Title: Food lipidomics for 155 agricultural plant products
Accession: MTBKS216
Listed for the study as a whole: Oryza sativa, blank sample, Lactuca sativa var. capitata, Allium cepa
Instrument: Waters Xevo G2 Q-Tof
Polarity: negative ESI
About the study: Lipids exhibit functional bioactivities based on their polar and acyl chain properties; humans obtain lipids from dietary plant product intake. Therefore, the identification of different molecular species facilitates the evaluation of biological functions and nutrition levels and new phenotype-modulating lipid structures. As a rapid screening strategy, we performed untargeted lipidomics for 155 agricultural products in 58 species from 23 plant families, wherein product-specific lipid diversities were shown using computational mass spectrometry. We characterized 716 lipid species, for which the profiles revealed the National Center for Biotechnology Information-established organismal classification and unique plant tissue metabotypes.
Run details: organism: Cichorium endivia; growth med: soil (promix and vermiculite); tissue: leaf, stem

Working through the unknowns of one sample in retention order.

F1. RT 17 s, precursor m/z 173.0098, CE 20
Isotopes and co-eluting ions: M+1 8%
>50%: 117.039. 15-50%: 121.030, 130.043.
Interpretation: Ion formula probably C6H5O6-. This scan alone may not settle the call. Much of the strong signal is not assigned to this ion.

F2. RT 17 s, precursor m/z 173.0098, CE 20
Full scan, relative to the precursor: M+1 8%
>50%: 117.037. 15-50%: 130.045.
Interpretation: Ion formula probably C6H5O6-. This scan alone may not settle the call. Much of the strong signal is not assigned to this ion.

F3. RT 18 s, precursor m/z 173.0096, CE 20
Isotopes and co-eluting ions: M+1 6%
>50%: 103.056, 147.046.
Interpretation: Ion formula probably C6H5O6-. This scan alone may not settle the call. Much of the strong signal is not assigned to this ion.

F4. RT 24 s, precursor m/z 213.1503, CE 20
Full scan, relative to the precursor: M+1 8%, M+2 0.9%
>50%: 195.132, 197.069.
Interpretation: Ion formula probably C12H21O3-. This scan alone may not settle the call. Much of the strong signal is not assigned to this ion.

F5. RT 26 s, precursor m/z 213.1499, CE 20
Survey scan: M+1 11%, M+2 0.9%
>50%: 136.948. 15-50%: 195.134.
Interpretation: Ion formula probably C12H21O3-. This scan alone may not settle the call. Much of the strong signal is not assigned to this ion.

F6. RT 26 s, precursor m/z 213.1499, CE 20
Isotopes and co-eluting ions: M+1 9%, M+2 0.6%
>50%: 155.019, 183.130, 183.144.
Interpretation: The ion is C12H21O3-. This scan alone may not settle the call. Much of the strong signal is not assigned to this ion.

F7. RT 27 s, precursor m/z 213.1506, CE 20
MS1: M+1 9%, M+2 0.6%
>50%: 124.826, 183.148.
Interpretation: Ion formula probably C12H21O3-. This scan alone may not settle the call. Much of the strong signal is not assigned to this ion.

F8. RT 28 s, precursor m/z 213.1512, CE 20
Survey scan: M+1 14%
>50%: 183.138 [C11H19O2- (loss of CH2O)], 196.905.
Interpretation: The ion is C12H21O3-. This scan alone may not settle the call.

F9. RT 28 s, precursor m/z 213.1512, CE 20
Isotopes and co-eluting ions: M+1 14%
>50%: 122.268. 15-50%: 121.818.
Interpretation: Ion formula probably C12H21O3-. This scan alone may not settle the call. Much of the strong signal is not assigned to this ion.

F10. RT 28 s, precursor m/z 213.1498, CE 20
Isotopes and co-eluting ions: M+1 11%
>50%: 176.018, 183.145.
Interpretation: The ion is C12H21O3-. This scan alone may not settle the call. Much of the strong signal is not assigned to this ion.

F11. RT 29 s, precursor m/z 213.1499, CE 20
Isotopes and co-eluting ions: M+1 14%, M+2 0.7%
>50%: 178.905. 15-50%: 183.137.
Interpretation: Ion formula probably C12H21O3-. Much of the strong signal is not assigned to this ion.

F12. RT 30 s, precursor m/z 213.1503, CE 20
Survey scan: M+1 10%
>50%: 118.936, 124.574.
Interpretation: Ion formula probably C12H21O3-. This scan alone may not settle the call. Much of the strong signal is not assigned to this ion.

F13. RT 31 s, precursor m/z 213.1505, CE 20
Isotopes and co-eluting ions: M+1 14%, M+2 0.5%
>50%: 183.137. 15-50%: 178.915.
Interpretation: The ion is C12H21O3-. This scan alone may not settle the call.

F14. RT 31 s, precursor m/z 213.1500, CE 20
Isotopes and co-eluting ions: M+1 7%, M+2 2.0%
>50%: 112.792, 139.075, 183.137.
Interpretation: The ion is C12H21O3-. This scan alone may not settle the call.

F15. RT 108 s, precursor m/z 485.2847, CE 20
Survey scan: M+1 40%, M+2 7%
>50%: 485.284 [C29H42O4P- (precursor)]. <15%: 128.962, 280.125, 349.210, 405.285, 421.319, 422.307, 428.210, 469.253 [C28H38O4P- (loss of CH4)], 470.256.
Interpretation: [M-H]- of C29H43O4P; best candidate, uncertain: CC(C)(C)c1cc2c(c(C(C)(C)C)c1)OP(=O)(O)Oc1c(cc(C(C)(C)C)cc1C(C)(C)C)C2. This scan alone may not settle the call.
Chance of each structure for C29H43O4P [M-H]-: CC(C)(C)c1cc2c(c(C(C)(C)C)c1)OP(=O)(O)Oc1c(cc(C(C)(C)C)cc1C(C)(C)C)C2 0.58; something else 0.42

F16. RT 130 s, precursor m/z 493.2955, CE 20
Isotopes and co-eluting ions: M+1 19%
>50%: 171.138 [C10H19O2-]. 15-50%: 171.147. <15%: 110.988, 148.997, 153.106, 167.013, 171.028, 172.147, 321.140, 457.071.
Interpretation: [M-H]- of C24H47O8P; best candidate, uncertain: CCCCCCCCCC(=O)OCC(COP(=O)(O)OC)OC(=O)CCCCCCCCC. Class: Glycerophospholipids.
Chance of each structure for C24H47O8P [M-H]-: CCCCCCCCCC(=O)OCC(COP(=O)(O)OC)OC(=O)CCCCCCCCC 0.50; CCCCCCCCCC(=O)OCC(COP(=O)(O)OCC)OC(=O)CCCCCCCC 0.04; something else 0.46

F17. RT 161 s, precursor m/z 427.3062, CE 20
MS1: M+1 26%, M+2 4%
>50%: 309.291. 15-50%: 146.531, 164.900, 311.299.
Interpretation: Ion formula probably C24H43O6-. Much of the strong signal is not assigned to this ion.

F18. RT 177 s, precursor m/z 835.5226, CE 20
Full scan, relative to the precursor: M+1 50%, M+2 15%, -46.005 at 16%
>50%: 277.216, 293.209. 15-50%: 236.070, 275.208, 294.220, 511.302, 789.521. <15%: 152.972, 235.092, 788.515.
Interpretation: Ion formula probably C46H76O11P-. This scan alone may not settle the call.

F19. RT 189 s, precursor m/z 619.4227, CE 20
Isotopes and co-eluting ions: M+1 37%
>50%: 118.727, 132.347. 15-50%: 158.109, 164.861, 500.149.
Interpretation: Ion formula probably C36H59O8-. Much of the strong signal is not assigned to this ion.

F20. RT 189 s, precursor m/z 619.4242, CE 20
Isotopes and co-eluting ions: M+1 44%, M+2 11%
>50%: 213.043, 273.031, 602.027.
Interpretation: Ion formula probably C36H59O8-. This scan alone may not settle the call. Much of the strong signal is not assigned to this ion.

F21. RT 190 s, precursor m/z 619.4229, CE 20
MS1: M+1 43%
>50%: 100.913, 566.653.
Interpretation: Ion formula probably C36H59O8-. This scan alone may not settle the call. Much of the strong signal is not assigned to this ion.

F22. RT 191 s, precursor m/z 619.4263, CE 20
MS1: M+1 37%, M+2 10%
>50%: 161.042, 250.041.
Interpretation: Ion formula probably C36H59O8-. This scan alone may not settle the call. Much of the strong signal is not assigned to this ion.

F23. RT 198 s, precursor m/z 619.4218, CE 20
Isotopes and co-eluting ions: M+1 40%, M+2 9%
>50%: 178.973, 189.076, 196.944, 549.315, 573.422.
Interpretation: Ion formula probably C36H59O8-. Much of the strong signal is not assigned to this ion.

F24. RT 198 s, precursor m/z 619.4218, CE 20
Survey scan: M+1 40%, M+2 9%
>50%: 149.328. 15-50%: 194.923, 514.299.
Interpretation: Ion formula probably C36H59O8-. This scan alone may not settle the call. Much of the strong signal is not assigned to this ion.

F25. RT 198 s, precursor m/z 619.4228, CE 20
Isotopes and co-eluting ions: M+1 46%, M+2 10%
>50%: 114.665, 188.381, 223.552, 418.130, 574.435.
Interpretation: Ion formula probably C36H59O8-. This scan alone may not settle the call. Much of the strong signal is not assigned to this ion.

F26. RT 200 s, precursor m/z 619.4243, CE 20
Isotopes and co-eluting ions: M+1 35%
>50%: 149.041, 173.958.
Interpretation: Ion formula probably C36H59O8-. This scan alone may not settle the call.

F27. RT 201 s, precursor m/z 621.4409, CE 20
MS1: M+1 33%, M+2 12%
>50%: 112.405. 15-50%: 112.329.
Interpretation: Ion formula probably C36H61O8-. This scan alone may not settle the call. Much of the strong signal is not assigned to this ion.

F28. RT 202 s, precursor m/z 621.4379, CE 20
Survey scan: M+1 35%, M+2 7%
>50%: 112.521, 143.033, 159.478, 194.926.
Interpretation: Ion formula probably C36H61O8-. This scan alone may not settle the call. Much of the strong signal is not assigned to this ion.

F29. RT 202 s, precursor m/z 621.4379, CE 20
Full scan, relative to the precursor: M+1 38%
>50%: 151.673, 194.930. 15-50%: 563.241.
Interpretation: Ion formula probably C36H61O8-. This scan alone may not settle the call. Much of the strong signal is not assigned to this ion.

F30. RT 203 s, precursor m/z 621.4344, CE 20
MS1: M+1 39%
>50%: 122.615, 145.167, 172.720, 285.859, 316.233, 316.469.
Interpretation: Ion formula probably C36H61O8-. This scan alone may not settle the call. Much of the strong signal is not assigned to this ion.

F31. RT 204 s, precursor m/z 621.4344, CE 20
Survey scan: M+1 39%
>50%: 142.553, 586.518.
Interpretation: Ion formula probably C36H61O8-. This scan alone may not settle the call. Much of the strong signal is not assigned to this ion.

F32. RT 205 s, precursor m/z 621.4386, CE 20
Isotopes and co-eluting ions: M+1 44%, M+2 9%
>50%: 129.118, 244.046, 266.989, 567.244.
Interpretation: Ion formula probably C36H61O8-. This scan alone may not settle the call. Much of the strong signal is not assigned to this ion.

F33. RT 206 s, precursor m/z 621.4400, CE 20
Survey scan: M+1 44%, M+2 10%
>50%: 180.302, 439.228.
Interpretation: Ion formula probably C36H61O8-. This scan alone may not settle the call. Much of the strong signal is not assigned to this ion.

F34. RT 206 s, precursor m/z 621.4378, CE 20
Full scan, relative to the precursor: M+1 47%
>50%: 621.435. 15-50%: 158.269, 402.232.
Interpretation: Ion formula probably C36H61O8-. This scan alone may not settle the call.
